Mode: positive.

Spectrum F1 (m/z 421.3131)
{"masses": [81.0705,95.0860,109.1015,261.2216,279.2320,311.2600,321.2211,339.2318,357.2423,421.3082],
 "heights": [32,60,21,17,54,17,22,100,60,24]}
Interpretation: By mass alone: 109.1015 C8H13+, 95.0860 C7H11+, 81.0705 C6H9+. It comes off at 7.5 min.

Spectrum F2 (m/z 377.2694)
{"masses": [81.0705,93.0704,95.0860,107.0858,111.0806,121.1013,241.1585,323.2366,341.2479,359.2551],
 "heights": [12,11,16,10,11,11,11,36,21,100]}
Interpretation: Losses from the precursor: 2 H2O to 341.2479. Composition C23H37O4+; not identified further. Confidence 1.00. It comes off at 7.6 min.

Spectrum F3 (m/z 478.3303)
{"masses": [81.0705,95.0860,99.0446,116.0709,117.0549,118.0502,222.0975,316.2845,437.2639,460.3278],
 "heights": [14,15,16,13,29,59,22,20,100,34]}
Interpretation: By mass alone: 118.0502 C4H8NO3+, 117.0549 C5H9O3+, 99.0446 C5H7O2+. It comes off at 8.0 min.

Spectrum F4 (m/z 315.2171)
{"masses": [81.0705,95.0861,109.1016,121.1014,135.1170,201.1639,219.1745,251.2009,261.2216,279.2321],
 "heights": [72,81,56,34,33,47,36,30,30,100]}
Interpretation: Losses from the precursor: CH2O2 + H2O to 251.2009. Likely formula C17H30O5 ([M+H]+, ion C17H31O5+). Confidence 0.94. It comes off at 8.1 min.

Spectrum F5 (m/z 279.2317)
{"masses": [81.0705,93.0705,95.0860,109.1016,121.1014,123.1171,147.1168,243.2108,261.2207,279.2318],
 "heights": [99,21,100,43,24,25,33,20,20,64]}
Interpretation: Losses from the precursor: H2O to 261.2207, 2 H2O to 243.2108. Likely the lipid FA 18:3 (C18H30O2, [M+H]+). Confidence 0.82. It comes off at 8.2 min.

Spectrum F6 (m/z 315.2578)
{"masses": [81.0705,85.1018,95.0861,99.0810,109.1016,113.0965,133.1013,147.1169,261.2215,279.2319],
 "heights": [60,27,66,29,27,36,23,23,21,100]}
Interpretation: By mass alone: 113.0965 C7H13O+, 95.0861 C7H11+, 81.0705 C6H9+. It comes off at 8.3 min.

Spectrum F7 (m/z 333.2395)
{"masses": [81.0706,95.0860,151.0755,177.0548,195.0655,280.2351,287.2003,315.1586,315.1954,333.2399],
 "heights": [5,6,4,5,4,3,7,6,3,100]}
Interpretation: Composition C19H34NaO3+; not identified further. This ion alone may not settle the call. Confidence 0.98. It comes off at 8.4 min.

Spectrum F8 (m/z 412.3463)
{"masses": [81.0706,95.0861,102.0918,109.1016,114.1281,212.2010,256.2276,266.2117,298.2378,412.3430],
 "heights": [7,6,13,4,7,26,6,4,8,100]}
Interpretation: By mass alone: 114.1281 C7H16N+, 102.0918 C5H12NO+, 81.0706 C6H9+. It comes off at 8.4 min.

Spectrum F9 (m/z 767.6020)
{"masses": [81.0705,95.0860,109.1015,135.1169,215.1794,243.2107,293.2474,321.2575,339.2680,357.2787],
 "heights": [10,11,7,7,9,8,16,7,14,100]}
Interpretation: By mass alone: 135.1169 C10H15+, 95.0860 C7H11+, 81.0705 C6H9+. It comes off at 8.6 min.

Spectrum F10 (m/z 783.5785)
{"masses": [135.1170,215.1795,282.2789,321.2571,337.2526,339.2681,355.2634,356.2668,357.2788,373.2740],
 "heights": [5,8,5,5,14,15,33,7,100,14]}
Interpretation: Fragments: 357.2788 C24H37O2+, 355.2634 C24H35O2+, 339.2681 C24H35O+, 337.2526 C24H33O+. Ion formula probably C48H79O8+. Confidence 0.58. It comes off at 8.7 min.
Candidates for C48H78O8 [M+H]+, with the chance of each: CC(CCC(=O)O)C1CCC2C3C(O)CC4CC(OC(=O)CCC(C)C5CCC6C7C(O)CC8CC(O)CCC8(C)C7CC(O)C56C)CCC4(C)C3CCC12C 0.08; CC(CCC(=O)OC1CCC2(C)C(C1)CC(O)C1C2CC(O)C2(C)C(C(C)CCC(=O)O)CCC12)C1CCC2C3CCC4CC(O)CCC4(C)C3CC(O)C12C 0.03; something else 0.89

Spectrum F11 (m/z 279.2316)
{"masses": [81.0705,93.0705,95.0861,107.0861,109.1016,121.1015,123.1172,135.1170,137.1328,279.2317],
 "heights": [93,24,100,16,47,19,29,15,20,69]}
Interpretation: Fragments: 137.1328 C10H17+, 123.1172 C9H15+, 109.1016 C8H13+, 95.0861 C7H11+, 93.0705 C7H9+, 81.0705 C6H9+. Likely the lipid FA 18:3 (C18H30O2, [M+H]+). Confidence 0.83. It comes off at 8.9 min.

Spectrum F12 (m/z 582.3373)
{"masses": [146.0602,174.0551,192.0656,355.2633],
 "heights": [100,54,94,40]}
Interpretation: Formula candidates: C29H48N3O9+ (score 0.08, explains 95%). It comes off at 9.0 min.

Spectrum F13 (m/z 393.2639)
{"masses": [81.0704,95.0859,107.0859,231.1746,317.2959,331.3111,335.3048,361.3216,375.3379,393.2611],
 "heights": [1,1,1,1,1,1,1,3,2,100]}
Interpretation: By mass alone: 107.0859 C8H11+, 95.0859 C7H11+, 81.0704 C6H9+. It comes off at 9.2 min.

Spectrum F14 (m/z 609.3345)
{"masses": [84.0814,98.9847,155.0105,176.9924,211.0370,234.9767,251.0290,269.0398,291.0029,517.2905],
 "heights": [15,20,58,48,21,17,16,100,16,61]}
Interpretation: By mass alone: 84.0814 C5H10N+. It comes off at 9.3 min.

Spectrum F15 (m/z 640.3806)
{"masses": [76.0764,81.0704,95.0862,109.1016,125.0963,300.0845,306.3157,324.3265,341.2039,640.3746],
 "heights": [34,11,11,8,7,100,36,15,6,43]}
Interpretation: By mass alone: 95.0862 C7H11+, 81.0704 C6H9+, 76.0764 C3H10NO+. Formula candidates: C32H54N3O10+ (score 0.41, explains 100%). It comes off at 9.4 min.

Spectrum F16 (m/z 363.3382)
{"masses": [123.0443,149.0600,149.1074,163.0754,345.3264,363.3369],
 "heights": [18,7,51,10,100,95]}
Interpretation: Ion formula probably C23H43N2O+. Confidence 0.59. It comes off at 9.7 min.

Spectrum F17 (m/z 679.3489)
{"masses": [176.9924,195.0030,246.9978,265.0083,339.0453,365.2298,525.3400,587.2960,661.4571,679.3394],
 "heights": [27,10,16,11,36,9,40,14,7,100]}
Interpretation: No annotation. It comes off at 9.8 min.

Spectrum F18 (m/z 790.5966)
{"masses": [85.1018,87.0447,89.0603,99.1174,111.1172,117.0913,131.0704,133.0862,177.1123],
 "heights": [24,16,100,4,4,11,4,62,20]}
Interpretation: By mass alone: 133.0862 C6H13O3+, 89.0603 C4H9O2+, 85.1018 C6H13+. Commonly read as 133.0862 (polyethylene glycol unit), 89.0603 (polyethylene glycol unit), though other structures fit. It comes off at 9.8 min.

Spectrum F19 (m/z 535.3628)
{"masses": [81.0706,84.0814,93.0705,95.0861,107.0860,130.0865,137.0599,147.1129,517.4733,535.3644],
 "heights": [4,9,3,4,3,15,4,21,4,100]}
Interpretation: By mass alone: 147.1129 C6H15N2O2+, 130.0865 C6H12NO2+, 84.0814 C5H10N+. Commonly read as 84.0814 (lysine or pipecolate immonium), though other structures fit. It comes off at 9.8 min.

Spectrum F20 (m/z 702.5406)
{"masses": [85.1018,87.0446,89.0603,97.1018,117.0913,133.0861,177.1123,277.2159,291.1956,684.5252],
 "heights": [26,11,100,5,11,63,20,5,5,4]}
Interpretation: Likely formula C35H72O12 ([M+NH4]+, ion C35H76NO12+). Confidence 0.78. It comes off at 9.8 min.
Candidates for C35H72O12 [M+NH4]+, with the chance of each: CCCCCCCCCCCCCOCCOCCOCCOCCOCCOCCOCCOCCOCCOCCOCCO 0.47; CC(C)CCCCCCCCCCOCCOCCOCCOCCOCCOCCOCCOCCOCCOCCOCCO 0.04; something else 0.49

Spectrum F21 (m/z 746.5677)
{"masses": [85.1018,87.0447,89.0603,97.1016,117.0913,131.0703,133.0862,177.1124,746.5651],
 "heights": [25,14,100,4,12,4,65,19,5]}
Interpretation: By mass alone: 133.0862 C6H13O3+, 89.0603 C4H9O2+, 85.1018 C6H13+. Commonly read as 133.0862 (polyethylene glycol unit), 89.0603 (polyethylene glycol unit), though other structures fit. It comes off at 9.8 min.

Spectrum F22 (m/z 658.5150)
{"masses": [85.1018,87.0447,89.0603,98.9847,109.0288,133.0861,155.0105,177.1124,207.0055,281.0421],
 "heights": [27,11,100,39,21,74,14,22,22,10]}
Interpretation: By mass alone: 133.0861 C6H13O3+, 89.0603 C4H9O2+, 85.1018 C6H13+. Commonly read as 133.0861 (polyethylene glycol unit), 89.0603 (polyethylene glycol unit), though other structures fit. It comes off at 9.9 min.

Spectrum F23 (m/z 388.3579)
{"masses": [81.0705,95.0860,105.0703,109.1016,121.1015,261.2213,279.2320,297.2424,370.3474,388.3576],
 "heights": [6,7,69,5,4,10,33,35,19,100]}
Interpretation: Losses from the precursor: H2O to 370.3474. Likely formula C26H45NO ([M+H]+, ion C26H46NO+). Confidence 0.82. It comes off at 9.9 min.

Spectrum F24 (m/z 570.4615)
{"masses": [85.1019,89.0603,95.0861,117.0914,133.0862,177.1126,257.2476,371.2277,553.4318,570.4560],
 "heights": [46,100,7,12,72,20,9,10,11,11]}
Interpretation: By mass alone: 133.0862 C6H13O3+, 89.0603 C4H9O2+, 85.1019 C6H13+. Commonly read as 133.0862 (polyethylene glycol unit), 89.0603 (polyethylene glycol unit), though other structures fit. It comes off at 10.0 min.

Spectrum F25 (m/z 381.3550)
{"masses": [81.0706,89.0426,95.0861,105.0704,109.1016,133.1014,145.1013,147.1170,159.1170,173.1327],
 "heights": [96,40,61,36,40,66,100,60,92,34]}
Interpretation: By mass alone: 159.1170 C12H15+, 145.1013 C11H13+, 81.0706 C6H9+. Formula candidates: C25H49S+ (score 0.17, explains 97%). It comes off at 10.0 min.

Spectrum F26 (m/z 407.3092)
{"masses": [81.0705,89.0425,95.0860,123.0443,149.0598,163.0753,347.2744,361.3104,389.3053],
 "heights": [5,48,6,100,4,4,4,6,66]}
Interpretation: By mass alone: 123.0443 C7H7O2+, 95.0860 C7H11+. It comes off at 10.1 min.

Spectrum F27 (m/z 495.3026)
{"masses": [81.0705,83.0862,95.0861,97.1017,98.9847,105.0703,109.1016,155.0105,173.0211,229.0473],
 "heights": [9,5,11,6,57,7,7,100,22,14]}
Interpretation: By mass alone: 105.0703 C8H9+, 95.0861 C7H11+, 81.0705 C6H9+. It comes off at 10.1 min.

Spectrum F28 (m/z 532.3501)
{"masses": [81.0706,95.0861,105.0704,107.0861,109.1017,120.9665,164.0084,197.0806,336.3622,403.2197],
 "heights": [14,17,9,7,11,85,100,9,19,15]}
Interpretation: By mass alone: 109.1017 C8H13+, 95.0861 C7H11+, 81.0706 C6H9+. It comes off at 10.1 min.

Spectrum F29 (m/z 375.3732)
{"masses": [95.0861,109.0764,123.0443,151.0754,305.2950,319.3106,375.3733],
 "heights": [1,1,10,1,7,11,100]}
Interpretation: Losses from the precursor: C4H8 to 319.3106. By mass alone: 123.0443 C7H7O2+, 109.0764 C6H9N2+, 95.0861 C7H11+. It comes off at 10.2 min.

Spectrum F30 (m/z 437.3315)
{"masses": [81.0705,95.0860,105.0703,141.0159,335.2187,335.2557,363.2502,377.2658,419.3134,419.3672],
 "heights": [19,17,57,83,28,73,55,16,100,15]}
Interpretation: By mass alone: 105.0703 C8H9+, 95.0860 C7H11+, 81.0705 C6H9+. It comes off at 10.3 min.

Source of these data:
MS platform: Q Exactive
Study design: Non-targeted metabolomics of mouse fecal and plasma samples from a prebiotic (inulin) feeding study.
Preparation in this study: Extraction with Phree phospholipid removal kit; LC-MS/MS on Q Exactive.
Sample metadata: run type: pooled QC
Study: Plasma and Fecal Samples
Keywords: metabolomics, plasma
